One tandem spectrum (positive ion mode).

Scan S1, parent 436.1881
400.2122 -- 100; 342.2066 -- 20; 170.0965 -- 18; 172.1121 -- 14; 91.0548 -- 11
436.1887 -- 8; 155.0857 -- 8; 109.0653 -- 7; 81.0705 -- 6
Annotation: Losses from the precursor: HCl to 400.2122. Fragments with one fitting formula: 172.1121 C12H14N+, 170.0965 C12H12N+, 91.0548 C7H7+. Tentative formulas, best first: C23H31ClNO5+, score 0.15. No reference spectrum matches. RT 7.0 min.

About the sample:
Organism listed for the study: Lingulodinium
Acquired on: Q Exactive
Method: positive mode
Setting: coastal pier, red tide bloom
Material: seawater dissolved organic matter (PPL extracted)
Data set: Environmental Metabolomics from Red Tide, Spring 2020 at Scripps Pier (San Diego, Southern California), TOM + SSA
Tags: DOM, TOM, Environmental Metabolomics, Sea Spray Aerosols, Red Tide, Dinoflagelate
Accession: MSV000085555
